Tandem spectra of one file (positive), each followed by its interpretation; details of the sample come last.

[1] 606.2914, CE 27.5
547.223:10[C27H41KO7P+ (loss of C3H9N)] 406.866:3 154.168:3 145.988:4 104.107:100[C5H14NO+] 91.954:9 91.948:5 86.097:20[C5H12N+]
Annotation: A weak lead: LPC 22:6, C30H50NO7P, [M+K]+. Another ion of the same compound would help confirm this. Estimated probability 0.55. RT = 2.5 min

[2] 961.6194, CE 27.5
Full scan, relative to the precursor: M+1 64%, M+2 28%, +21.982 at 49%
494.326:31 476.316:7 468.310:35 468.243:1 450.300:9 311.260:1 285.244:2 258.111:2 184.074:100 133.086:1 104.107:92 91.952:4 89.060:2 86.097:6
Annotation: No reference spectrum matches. No confident formula. Low-mass fragments fit 104.107 C5H14NO+, 86.097 C5H12N+. Commonly read as 104.107 (choline), though other structures fit. RT = 2.4 min

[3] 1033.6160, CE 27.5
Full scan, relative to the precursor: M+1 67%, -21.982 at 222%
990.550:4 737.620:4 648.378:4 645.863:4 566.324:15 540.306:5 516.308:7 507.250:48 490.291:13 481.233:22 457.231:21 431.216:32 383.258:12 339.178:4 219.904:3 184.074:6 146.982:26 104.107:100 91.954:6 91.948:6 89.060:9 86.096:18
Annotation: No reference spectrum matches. No confident formula. Low-mass fragments fit 104.107 C5H14NO+, 89.060 C4H9O2+, 86.096 C5H12N+. Commonly read as 104.107 (choline), though other structures fit. RT = 2.4 min

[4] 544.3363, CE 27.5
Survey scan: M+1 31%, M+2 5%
184.074:100[C5H15NO4P+] 125.000:1 104.107:2 86.097:4[C5H12N+] 60.081:1
Annotation: A weak lead: LPC 20:4, C28H50NO7P, [M+H]+. Estimated probability 0.53. RT = 2.4 min

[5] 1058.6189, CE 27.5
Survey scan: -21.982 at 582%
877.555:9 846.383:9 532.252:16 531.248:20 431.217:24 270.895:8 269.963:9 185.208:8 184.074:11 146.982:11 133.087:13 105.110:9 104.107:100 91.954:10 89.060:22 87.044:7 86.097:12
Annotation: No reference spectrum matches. No confident formula. Low-mass fragments fit 104.107 C5H14NO+, 89.060 C4H9O2+, 87.044 C4H7O2+, 86.097 C5H12N+. Commonly read as 104.107 (choline), 89.060 (polyethylene glycol unit), though other structures fit. RT = 2.4 min

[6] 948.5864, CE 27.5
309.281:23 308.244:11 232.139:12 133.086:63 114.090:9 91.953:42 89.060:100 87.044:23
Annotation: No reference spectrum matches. No confident formula. Low-mass fragments fit 89.060 C4H9O2+, 87.044 C4H7O2+. Commonly read as 89.060 (polyethylene glycol unit), though other structures fit. RT = 2.4 min

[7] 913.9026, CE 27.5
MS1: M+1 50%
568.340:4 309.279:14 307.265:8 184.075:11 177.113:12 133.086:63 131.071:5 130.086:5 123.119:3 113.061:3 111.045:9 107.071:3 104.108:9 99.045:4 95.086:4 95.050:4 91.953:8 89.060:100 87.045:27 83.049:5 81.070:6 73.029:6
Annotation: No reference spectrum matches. No confident formula. Low-mass fragments fit 104.108 C5H14NO+, 89.060 C4H9O2+, 87.045 C4H7O2+, 81.070 C6H9+, 73.029 C3H5O2+. Commonly read as 89.060 (polyethylene glycol unit), though other structures fit. RT = 2.4 min

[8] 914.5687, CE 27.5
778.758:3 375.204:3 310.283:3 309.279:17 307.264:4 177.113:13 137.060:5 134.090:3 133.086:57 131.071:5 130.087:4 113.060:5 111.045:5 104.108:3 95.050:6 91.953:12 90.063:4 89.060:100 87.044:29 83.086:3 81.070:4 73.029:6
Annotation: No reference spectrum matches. No confident formula. Low-mass fragments fit 89.060 C4H9O2+, 87.044 C4H7O2+, 73.029 C3H5O2+. Commonly read as 89.060 (polyethylene glycol unit), though other structures fit. RT = 2.5 min

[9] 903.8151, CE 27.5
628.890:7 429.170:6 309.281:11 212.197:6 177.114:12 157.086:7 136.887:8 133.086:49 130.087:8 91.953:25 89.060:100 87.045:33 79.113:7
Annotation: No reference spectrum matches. No confident formula. Low-mass fragments fit 89.060 C4H9O2+, 87.045 C4H7O2+. Commonly read as 89.060 (polyethylene glycol unit), though other structures fit. RT = 2.4 min

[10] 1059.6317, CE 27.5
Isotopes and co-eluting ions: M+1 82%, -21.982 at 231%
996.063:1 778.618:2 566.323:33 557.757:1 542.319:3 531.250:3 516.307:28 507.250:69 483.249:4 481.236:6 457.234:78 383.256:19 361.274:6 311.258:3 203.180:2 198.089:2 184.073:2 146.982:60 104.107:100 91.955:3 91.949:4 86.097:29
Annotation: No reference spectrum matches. No confident formula. Low-mass fragments fit 104.107 C5H14NO+, 86.097 C5H12N+. Commonly read as 104.107 (choline), though other structures fit. RT = 2.4 min

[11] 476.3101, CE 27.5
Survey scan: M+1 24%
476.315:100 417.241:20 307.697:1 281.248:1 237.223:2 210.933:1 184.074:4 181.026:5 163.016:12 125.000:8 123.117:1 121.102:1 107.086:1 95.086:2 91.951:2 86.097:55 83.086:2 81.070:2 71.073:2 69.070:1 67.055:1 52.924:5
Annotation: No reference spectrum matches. Formula candidates: C24H47NO6P+ (89% of fragment height). Losses from the precursor: C3H9N to 417.241. Low-mass fragments fit 86.097 C5H12N+. RT = 2.4 min

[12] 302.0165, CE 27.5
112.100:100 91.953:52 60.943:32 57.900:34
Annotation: Reads as inorganic or metal-containing ion. Estimated probability 0.65. RT = 2.4 min

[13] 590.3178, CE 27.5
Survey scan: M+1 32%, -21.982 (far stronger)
590.326:1[C30H50NNaO7P+ (precursor)] 531.250:81[C27H41NaO7P+ (loss of C3H9N)] 487.223:3 407.257:9 385.275:6 176.993:1 146.982:30[C2H5NaO4P+] 104.107:100[C5H14NO+] 91.954:2 86.097:20[C5H12N+] 71.073:1 59.027:4
Annotation: A weak lead: LPC 22:6, C30H50NO7P, [M+Na]+. Estimated probability 0.67. RT = 2.4 min

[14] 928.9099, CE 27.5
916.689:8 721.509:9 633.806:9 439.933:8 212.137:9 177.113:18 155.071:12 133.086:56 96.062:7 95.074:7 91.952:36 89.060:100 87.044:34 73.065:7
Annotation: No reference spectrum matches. No confident formula. Low-mass fragments fit 89.060 C4H9O2+, 87.044 C4H7O2+. Commonly read as 89.060 (polyethylene glycol unit), though other structures fit. RT = 2.4 min

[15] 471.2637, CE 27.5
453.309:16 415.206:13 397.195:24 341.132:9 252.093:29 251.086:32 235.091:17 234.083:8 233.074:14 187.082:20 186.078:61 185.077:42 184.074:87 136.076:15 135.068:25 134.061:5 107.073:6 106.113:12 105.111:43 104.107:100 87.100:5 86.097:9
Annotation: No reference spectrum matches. No confident formula. Low-mass fragments fit 104.107 C5H14NO+, 86.097 C5H12N+. Commonly read as 104.107 (choline), though other structures fit. The spectrum may be mixed. RT = 2.3 min

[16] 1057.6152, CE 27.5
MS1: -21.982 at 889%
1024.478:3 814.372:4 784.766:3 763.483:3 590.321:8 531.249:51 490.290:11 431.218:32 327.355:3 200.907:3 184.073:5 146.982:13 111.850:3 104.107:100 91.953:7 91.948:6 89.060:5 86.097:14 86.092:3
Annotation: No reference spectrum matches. No confident formula. Low-mass fragments fit 104.107 C5H14NO+, 86.097 C5H12N+. Commonly read as 104.107 (choline), though other structures fit. RT = 2.4 min

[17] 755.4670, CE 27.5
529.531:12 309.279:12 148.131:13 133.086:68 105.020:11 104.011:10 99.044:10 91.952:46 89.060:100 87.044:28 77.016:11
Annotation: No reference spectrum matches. No confident formula. Low-mass fragments fit 89.060 C4H9O2+, 87.044 C4H7O2+. Commonly read as 89.060 (polyethylene glycol unit), though other structures fit. RT = 2.4 min

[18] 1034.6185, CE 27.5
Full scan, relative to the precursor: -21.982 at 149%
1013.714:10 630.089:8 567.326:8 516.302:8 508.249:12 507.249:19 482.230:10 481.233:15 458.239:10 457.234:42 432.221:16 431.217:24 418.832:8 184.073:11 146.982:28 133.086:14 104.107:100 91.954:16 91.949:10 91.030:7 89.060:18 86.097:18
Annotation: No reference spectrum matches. No confident formula. Low-mass fragments fit 104.107 C5H14NO+, 89.060 C4H9O2+, 86.097 C5H12N+. Commonly read as 104.107 (choline), 89.060 (polyethylene glycol unit), though other structures fit. RT = 2.4 min

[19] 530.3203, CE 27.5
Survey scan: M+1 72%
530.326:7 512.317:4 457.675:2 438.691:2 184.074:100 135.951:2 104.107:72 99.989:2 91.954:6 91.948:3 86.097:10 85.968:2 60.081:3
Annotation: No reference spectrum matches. No confident formula. Low-mass fragments fit 104.107 C5H14NO+, 86.097 C5H12N+. Commonly read as 104.107 (choline), though other structures fit. RT = 2.4 min

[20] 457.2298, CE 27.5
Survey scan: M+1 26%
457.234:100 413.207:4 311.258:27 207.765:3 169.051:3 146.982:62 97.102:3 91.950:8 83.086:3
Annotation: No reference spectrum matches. No confident formula. Low-mass fragments fit 97.102 C7H13+, 83.086 C6H11+. RT = 2.4 min

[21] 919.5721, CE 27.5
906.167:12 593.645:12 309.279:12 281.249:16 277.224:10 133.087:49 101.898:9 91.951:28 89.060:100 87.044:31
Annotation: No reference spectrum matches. No confident formula. Low-mass fragments fit 89.060 C4H9O2+, 87.044 C4H7O2+. Commonly read as 89.060 (polyethylene glycol unit), though other structures fit. RT = 2.4 min

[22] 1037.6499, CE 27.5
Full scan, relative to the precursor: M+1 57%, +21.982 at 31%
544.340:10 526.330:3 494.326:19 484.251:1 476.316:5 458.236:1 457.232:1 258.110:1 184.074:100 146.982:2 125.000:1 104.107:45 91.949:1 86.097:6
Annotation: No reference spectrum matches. No confident formula. Low-mass fragments fit 104.107 C5H14NO+, 86.097 C5H12N+. Commonly read as 104.107 (choline), though other structures fit. RT = 2.5 min

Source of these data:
Source: Mus musculus
Acquired on: Thermo Q Exactive Orbitrap
Treatment: vehicle
Material: blood plasma
Medium: linoleic acid-enriched diet
Sample: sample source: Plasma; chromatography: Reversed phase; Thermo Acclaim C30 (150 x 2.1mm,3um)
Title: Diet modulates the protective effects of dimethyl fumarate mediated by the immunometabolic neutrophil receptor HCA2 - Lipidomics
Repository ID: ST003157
